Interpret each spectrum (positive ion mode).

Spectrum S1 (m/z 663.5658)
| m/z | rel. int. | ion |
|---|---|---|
| 205.1903 | 2 |  |
| 264.2633 | 2 |  |
| 369.3501 | 3 |  |
| 371.3623 | 4 |  |
| 383.3302 | 100 | C27H43O+ |
| 439.1985 | 4 |  |
| 439.2214 | 1 |  |
| 464.3969 | 3 |  |
| 495.2720 | 6 |  |
| 551.3269 | 15 |  |
| 576.3905 | 1 |  |
| 607.3815 | 11 |  |
| 607.4111 | 2 |  |
| 644.6669 | 2 |  |
| 646.6010 | 7 |  |
| 663.5635 | 19 | precursor |
Call: Ion C45H75O3+, likely [M+H]+ of C45H74O3; structure open. This scan alone may not settle the call. Estimated probability 0.77. Elutes at 9.3 min.
Candidates for C45H74O3 [M+H]+, with the chance of each: CCCCCc1oc(CCCCCCC(=O)OC2CCC3(C)C(=CCC4C3CCC3(C)C(C(C)CCCC(C)C)CCC43)C2)c(C)c1C 0.10; something else 0.90

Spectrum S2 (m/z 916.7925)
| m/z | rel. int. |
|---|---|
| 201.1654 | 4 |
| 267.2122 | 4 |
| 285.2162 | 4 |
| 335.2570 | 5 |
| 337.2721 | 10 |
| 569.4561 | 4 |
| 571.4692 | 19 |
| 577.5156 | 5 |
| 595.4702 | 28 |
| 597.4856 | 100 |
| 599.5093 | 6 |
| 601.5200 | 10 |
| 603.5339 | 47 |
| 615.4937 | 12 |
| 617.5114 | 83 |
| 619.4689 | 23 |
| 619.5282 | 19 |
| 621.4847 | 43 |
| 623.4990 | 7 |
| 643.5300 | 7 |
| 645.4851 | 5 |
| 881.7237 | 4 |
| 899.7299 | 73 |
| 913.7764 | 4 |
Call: Ion formula C57H106NO7+; adduct and structure open. Elutes at 9.7 min.

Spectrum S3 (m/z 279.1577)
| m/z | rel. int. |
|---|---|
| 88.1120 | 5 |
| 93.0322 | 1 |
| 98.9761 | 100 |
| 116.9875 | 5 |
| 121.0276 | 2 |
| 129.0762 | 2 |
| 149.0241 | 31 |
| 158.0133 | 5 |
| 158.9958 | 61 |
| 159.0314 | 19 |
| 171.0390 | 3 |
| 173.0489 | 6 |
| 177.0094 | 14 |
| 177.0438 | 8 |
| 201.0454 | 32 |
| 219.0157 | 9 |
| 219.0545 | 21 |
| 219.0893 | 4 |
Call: Reads as calcium adduct ion (CaC10H27N2O4+). Estimated probability 0.73. Elutes at 11.3 min.

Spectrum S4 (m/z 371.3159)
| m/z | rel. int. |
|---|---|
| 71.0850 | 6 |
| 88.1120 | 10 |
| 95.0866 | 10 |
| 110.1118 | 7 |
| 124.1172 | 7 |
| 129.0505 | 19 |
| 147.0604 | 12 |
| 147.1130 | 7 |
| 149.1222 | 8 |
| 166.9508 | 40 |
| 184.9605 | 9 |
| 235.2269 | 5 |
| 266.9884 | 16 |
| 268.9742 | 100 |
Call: Fragments with one fitting formula: 95.0866 C7H11+, 88.1120 C5H14N+, 71.0850 C5H11+. Elutes at 11.6 min.

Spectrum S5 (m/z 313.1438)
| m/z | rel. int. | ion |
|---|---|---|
| 91.0551 | 80 | C7H7+ |
| 102.1286 | 2 |  |
| 144.9862 | 5 |  |
| 149.0229 | 100 | C8H5O3+ |
| 205.0854 | 21 | C12H13O3+ |
| 226.9863 | 1 |  |
| 269.0408 | 6 |  |
| 271.9500 | 12 |  |
| 277.2211 | 6 |  |
| 296.2280 | 2 |  |
Call: Likely Benzyl butyl phthalate, CCCCOC(=O)c1ccccc1C(=O)OCc1ccccc1 or a close isomer (C19H20O4, [M+H]+). Estimated probability 0.80. Elutes at 11.9 min.
Candidates for C19H20O4 [M+H]+, with the chance of each: Benzyl butyl phthalate, CCCCOC(=O)c1ccccc1C(=O)OCc1ccccc1 0.44; something else 0.56

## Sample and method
Organism or sample type: Homo sapiens
Clinical group: metabolic syndrome
Material: plasma
Time: visit 4
Data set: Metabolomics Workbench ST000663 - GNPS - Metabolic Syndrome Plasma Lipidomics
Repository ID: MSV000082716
